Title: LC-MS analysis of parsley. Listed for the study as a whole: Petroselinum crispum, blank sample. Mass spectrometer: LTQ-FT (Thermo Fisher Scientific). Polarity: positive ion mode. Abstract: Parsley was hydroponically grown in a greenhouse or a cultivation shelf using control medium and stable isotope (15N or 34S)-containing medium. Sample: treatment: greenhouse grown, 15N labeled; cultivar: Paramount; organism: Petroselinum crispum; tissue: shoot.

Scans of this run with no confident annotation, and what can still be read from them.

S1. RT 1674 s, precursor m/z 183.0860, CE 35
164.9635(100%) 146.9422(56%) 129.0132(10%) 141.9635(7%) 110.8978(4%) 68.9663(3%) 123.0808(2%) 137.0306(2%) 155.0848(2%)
Best ion formula, uncertain: C6H15O6+. Some main peaks are unassigned, so the spectrum may be mixed. The spectrum may be mixed.

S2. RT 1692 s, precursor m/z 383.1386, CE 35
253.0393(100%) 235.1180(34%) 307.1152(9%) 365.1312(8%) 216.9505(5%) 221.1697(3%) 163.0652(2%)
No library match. Candidate ion formulas, none certain: C16H23N4O5S+ (72% of fragment height).

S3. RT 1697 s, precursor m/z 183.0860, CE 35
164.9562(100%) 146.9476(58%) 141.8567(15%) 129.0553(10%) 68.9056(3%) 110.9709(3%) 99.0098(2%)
Best ion formula, uncertain: C6H15O6+. Some main peaks are unassigned, so the spectrum may be mixed. The spectrum may be mixed.

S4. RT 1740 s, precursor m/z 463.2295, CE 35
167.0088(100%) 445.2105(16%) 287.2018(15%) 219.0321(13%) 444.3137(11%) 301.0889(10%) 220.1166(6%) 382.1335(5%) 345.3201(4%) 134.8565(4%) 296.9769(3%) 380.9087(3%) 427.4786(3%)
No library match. No formula scored well.

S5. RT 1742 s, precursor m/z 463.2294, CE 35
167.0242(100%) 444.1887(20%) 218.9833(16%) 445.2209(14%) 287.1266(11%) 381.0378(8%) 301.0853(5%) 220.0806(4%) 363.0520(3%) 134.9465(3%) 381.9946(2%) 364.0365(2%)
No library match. No formula scored well.

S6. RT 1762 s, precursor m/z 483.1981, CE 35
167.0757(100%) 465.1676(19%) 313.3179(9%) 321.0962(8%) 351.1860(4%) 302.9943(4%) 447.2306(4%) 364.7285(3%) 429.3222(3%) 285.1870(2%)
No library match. No formula scored well.

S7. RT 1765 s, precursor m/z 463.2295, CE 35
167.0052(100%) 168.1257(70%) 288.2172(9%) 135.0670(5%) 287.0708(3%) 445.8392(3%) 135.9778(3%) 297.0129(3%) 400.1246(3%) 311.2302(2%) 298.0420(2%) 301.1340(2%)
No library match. No formula scored well.

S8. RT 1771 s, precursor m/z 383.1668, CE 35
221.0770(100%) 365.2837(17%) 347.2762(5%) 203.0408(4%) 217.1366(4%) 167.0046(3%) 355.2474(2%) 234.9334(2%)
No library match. No formula scored well.

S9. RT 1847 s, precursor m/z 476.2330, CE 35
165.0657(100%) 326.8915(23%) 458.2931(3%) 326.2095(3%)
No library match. No formula scored well.

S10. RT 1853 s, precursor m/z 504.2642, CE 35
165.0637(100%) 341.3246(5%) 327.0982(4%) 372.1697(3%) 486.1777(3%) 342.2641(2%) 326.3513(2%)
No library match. Candidate ion formulas, none certain: C24H44NO6P2+ (74% of fragment height).

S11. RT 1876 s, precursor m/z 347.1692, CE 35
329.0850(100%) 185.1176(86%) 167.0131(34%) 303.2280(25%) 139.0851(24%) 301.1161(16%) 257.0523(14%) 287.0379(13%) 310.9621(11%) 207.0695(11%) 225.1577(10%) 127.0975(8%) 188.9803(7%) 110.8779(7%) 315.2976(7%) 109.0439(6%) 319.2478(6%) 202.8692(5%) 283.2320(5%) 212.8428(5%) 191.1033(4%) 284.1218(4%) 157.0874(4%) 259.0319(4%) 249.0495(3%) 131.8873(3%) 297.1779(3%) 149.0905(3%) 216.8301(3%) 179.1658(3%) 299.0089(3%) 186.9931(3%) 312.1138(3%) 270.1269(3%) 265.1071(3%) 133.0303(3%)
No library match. No formula scored well. Mass differences fit C6H10O5 to 185.1176.

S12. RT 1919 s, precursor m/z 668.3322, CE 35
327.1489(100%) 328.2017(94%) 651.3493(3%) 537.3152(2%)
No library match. Candidate ion formulas, none certain: C39H46N3O7+ (78% of fragment height).

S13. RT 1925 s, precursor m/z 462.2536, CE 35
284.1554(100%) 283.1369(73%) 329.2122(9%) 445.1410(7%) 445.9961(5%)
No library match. No formula scored well.

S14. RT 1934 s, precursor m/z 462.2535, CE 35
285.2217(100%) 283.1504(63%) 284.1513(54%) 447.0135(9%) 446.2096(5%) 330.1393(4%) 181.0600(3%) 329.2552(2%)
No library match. No formula scored well.

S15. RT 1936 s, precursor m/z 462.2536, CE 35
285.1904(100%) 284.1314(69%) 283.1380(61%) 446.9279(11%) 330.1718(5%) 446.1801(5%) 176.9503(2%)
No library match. Candidate ion formulas, none certain: C22H42NO5P2+ (79% of fragment height).

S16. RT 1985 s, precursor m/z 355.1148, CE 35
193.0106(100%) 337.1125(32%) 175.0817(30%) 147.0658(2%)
Best ion formula, uncertain: C18H20NaO6+. (p = 0.89).
Assigned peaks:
- 193.0106: C7H6NaO5+ (C11H14O lost)
